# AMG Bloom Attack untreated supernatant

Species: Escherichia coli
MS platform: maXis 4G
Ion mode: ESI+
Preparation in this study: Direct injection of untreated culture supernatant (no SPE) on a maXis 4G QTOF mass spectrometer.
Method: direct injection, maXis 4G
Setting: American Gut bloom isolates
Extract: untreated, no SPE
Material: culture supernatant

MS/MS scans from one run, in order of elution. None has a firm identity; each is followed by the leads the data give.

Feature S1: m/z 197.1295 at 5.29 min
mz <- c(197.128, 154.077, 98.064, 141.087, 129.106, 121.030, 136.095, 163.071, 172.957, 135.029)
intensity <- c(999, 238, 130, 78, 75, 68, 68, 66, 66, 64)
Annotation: Ion formula probably C10H17N2O2+. This scan alone may not settle the call.

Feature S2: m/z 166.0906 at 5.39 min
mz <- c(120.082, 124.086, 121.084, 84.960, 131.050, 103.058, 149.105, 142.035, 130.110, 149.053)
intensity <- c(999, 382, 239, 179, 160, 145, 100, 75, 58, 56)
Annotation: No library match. No confident formula.

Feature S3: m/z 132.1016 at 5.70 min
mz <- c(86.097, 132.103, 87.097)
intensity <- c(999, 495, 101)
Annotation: Ion C6H14NO2+, likely [M+H]+ of C6H13NO2; structure open. This scan alone may not settle the call.
Assigned peaks: 86.097 C5H12N+ | 132.103 C6H14NO2+ (precursor)
Ranked candidates for C6H13NO2 [M+H]+: Leucine, CC(C)CC(N)C(=O)O 0.46 | Isoleucine, CCC(C)C(N)C(=O)O 0.04 | not listed 0.50

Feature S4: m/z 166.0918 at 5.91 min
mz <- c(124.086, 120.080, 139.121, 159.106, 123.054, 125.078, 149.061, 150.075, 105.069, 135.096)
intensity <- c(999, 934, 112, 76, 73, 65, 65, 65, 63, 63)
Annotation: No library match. No confident formula.

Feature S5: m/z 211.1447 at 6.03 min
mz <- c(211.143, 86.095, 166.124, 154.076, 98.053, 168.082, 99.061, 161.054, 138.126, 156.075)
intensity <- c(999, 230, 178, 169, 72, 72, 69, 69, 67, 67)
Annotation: The ion is C11H19N2O2+. This scan alone may not settle the call.

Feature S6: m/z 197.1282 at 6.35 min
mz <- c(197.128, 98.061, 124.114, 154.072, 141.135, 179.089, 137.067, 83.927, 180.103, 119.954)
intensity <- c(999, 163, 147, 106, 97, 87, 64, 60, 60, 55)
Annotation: Ion formula probably C10H17N2O2+.

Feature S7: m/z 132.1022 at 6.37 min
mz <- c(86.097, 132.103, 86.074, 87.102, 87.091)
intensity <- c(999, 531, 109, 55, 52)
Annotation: Tentatively Leucine, CC(C)CC(N)C(=O)O or a related isomer (C6H13NO2, [M+H]+). Class: Carboxylic acids and derivatives. This scan alone may not settle the call.
Assigned peaks: 86.097 C5H12N+ | 132.103 C6H14NO2+ (precursor)
Ranked candidates for C6H13NO2 [M+H]+: Leucine, CC(C)CC(N)C(=O)O 0.56 | Isoleucine, CCC(C)C(N)C(=O)O 0.08 | not listed 0.36

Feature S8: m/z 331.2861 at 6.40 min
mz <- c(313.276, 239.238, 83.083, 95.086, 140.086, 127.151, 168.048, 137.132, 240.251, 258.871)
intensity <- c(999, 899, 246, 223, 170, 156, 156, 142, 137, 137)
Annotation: Tentatively the lipid MG 16:0 (C19H38O4, [M+H]+).

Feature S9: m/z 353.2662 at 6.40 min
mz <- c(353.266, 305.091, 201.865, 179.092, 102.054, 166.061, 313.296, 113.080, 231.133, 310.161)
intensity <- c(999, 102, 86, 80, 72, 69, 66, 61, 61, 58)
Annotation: The ion is C19H38NaO4+. This ion alone may not settle the call.

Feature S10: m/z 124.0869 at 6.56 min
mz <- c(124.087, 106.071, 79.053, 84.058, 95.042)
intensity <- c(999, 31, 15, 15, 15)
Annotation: Ion C6H10N3+, likely [M+H]+ of C6H9N3; structure open.

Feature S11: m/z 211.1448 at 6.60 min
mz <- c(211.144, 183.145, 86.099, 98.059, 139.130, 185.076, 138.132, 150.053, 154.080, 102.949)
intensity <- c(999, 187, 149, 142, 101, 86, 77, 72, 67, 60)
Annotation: Ion formula probably C11H19N2O2+.

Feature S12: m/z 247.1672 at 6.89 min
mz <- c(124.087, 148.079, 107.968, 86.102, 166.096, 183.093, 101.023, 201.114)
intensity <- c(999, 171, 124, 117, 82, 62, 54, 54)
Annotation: Ion formula probably C12H19N6+. This scan alone may not settle the call.
Assigned peaks: 124.087 C6H10N3+ | 201.114 C11H13N4+

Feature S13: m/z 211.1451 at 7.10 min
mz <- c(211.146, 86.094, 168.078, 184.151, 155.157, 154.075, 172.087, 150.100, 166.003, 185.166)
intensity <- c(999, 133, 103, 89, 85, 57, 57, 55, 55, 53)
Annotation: The ion is C11H19N2O2+. This scan alone may not settle the call.

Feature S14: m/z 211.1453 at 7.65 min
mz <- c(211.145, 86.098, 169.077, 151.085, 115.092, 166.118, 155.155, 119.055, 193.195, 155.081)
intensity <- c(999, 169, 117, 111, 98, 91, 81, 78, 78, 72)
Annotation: Ion formula probably C11H19N2O2+. This scan alone may not settle the call.

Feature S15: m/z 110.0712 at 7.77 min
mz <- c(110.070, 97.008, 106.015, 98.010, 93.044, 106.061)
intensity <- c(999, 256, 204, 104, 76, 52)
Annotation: Ion formula probably C5H8N3+. This scan alone may not settle the call.

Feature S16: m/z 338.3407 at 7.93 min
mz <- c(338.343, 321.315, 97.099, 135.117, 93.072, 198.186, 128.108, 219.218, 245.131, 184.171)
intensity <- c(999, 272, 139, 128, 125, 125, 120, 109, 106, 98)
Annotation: Probably FA 22:1 amide, C22H43NO, as [M+H]+.

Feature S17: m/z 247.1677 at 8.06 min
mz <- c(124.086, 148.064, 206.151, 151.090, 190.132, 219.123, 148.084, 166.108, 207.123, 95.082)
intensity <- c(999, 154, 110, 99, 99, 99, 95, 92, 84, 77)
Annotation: Ion formula probably C12H19N6+. This scan alone may not settle the call.
Assigned peaks: 124.086 C6H10N3+

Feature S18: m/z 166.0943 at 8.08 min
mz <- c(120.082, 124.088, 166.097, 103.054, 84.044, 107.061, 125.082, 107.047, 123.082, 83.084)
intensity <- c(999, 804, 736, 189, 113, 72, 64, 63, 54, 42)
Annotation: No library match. No confident formula. By mass alone: 84.044 C4H6NO+.

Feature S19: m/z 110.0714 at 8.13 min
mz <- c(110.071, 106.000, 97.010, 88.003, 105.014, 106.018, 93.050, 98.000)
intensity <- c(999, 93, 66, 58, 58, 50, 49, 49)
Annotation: The ion is C5H8N3+. This scan alone may not settle the call.

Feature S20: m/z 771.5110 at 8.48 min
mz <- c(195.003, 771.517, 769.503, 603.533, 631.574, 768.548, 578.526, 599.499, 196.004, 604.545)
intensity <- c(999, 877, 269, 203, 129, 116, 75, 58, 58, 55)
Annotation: Ion C40H77NaO10P+, likely [M+Na]+ of C40H77O10P; structure open. This scan alone may not settle the call.
Assigned peaks: 195.003 C3H9NaO6P+ | 771.517 C40H77NaO10P+ (precursor)

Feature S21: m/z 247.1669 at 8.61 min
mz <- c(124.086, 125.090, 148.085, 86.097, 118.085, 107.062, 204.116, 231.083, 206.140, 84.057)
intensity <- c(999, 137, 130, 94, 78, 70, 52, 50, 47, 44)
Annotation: Ion formula probably C12H19N6+. This scan alone may not settle the call.
Assigned peaks: 86.097 C5H12N+ | 124.086 C6H10N3+ | 206.140 C10H16N5+

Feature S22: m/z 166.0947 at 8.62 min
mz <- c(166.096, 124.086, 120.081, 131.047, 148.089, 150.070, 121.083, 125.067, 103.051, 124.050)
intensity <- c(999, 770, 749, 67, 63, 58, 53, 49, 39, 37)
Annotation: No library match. No confident formula. By mass alone: 124.086 C6H10N3+.

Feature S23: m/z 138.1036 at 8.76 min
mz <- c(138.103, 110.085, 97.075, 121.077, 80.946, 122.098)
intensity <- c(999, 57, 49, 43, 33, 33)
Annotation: Ion formula probably C7H12N3+.

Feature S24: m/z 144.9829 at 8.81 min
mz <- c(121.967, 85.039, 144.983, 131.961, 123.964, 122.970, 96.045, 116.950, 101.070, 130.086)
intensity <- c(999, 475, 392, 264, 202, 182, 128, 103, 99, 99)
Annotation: Reads as inorganic or metal-containing ion.

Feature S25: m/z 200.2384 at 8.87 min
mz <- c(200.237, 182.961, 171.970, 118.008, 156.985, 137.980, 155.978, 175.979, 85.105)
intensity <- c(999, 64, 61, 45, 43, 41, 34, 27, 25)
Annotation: Ion formula probably C13H30N+. This scan alone may not settle the call.

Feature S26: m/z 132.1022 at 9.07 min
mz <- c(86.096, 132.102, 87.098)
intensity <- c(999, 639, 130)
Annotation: Ion C6H14NO2+, likely [M+H]+ of C6H13NO2; structure open. Class: Carboxylic acids and derivatives. This scan alone may not settle the call.
Assigned peaks: 86.096 C5H12N+ | 132.102 C6H14NO2+ (precursor)
Ranked candidates for C6H13NO2 [M+H]+: 2-(propylamino)propanoic acid, CCCNC(C)C(=O)O 0.09 | Leucine, CC(C)CC(N)C(=O)O 0.08 | not listed 0.83

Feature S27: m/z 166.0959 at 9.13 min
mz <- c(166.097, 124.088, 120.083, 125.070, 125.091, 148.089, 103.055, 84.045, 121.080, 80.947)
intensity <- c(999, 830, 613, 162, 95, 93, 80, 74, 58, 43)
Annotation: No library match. No confident formula. By mass alone: 84.045 C4H6NO+.

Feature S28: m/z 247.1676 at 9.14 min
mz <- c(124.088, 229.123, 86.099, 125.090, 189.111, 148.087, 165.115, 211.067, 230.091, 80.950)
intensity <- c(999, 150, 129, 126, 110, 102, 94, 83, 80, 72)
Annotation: Ion formula probably C12H19N6+. This scan alone may not settle the call.
Assigned peaks: 124.088 C6H10N3+ | 148.087 C8H10N3+

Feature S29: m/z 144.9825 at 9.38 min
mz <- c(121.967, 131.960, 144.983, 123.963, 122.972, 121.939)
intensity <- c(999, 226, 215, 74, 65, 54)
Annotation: Reads as inorganic or metal-containing ion.

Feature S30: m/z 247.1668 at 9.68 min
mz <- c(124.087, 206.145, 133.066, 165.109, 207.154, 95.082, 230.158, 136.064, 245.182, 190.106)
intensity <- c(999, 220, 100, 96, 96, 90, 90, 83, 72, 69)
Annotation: The ion is C12H19N6+. This scan alone may not settle the call.
Assigned peaks: 124.087 C6H10N3+
